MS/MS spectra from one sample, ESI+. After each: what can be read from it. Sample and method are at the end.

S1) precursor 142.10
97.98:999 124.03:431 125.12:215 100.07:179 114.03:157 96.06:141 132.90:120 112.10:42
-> Best ion formula, uncertain: C6H12N3O+. A better scan would help confirm this. Retention 929 s. Collision energy 35.

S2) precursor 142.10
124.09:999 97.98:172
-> Best ion formula, uncertain: C6H12N3O+. Retention 908 s. Collision energy 35.
Candidates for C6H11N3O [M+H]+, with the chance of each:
- Histidinol, NC(CO)Cc1c[nH]cn1 26%
- none of these 74%

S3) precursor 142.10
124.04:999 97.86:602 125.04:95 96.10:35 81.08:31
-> Best ion formula, uncertain: C6H12N3O+. Retention 916 s. Collision energy 35.

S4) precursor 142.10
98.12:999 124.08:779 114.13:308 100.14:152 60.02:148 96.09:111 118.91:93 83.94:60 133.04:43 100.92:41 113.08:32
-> Best ion formula, uncertain: C6H12N3O+. A better scan would help confirm this. Retention 931 s. Collision energy 35.

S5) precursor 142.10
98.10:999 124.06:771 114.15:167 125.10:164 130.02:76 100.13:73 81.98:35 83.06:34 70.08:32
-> The ion is C6H12N3O+. A better scan would help confirm this. Retention 920 s. Collision energy 35.

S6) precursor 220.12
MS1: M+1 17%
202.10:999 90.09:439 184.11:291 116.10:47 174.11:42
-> Best ion formula, uncertain: C9H18NO5+. Retention 884 s. Collision energy 35.

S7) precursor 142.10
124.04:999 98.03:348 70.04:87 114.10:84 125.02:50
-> The ion is C6H12N3O+. A better scan would help confirm this. Retention 914 s. Collision energy 35.

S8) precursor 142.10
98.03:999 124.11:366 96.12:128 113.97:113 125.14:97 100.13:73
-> Best ion formula, uncertain: C6H12N3O+. A better scan would help confirm this. Retention 886 s. Collision energy 35.
Candidates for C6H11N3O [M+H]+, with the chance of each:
- Histidinol, NC(CO)Cc1c[nH]cn1 7%
- Cc1nn(C)c(CO)c1N (in silico) 3%
- (4-amino-1,5-dimethylimidazol-2-yl)methanol, Cc1c(N)nc(CO)n1C 3%
- none of these 87%

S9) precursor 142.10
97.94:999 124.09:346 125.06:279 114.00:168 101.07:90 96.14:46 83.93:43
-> Best ion formula, uncertain: C6H12N3O+. A better scan would help confirm this. Retention 935 s. Collision energy 35.

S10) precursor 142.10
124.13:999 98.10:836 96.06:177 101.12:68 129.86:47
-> The ion is C6H12N3O+. A better scan would help confirm this. Retention 918 s. Collision energy 35.

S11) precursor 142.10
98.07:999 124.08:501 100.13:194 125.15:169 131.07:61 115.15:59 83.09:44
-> Best ion formula, uncertain: C6H12N3O+. A better scan would help confirm this. Retention 888 s. Collision energy 35.

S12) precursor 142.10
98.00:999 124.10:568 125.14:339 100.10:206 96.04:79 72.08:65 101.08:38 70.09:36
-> Best ion formula, uncertain: C6H12N3O+. A better scan would help confirm this. Retention 927 s. Collision energy 35.

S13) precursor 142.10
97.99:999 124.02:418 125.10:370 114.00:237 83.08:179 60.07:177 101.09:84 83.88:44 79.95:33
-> Best ion formula, uncertain: C6H12N3O+. A better scan would help confirm this. Retention 933 s. Collision energy 35.

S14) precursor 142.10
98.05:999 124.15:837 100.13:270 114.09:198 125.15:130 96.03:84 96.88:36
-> The ion is C6H12N3O+. A better scan would help confirm this. Retention 922 s. Collision energy 35.

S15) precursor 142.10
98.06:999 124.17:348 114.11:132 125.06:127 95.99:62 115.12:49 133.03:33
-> The ion is C6H12N3O+. A better scan would help confirm this. Retention 924 s. Collision energy 35.

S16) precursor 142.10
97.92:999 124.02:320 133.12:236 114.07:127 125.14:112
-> Best ion formula, uncertain: C6H12N3O+. A better scan would help confirm this. Retention 885 s. Collision energy 35.

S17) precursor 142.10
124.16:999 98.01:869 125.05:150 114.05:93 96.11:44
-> Best ion formula, uncertain: C6H12N3O+. Retention 882 s. Collision energy 35.

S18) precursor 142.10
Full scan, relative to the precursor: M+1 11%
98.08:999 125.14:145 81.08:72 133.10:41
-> The ion is C6H12N3O+. A better scan would help confirm this. Retention 912 s. Collision energy 35.

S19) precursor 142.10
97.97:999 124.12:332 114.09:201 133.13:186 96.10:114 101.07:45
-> Best ion formula, uncertain: C6H12N3O+. A better scan would help confirm this. Retention 937 s. Collision energy 35.

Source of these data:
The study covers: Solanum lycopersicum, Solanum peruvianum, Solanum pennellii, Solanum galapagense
MS platform: LTQ-FT (Thermo Fisher Scientific)
Run details: tissue: fruit; organism: Solanum peruvianum; cultivar: LA0372
Title: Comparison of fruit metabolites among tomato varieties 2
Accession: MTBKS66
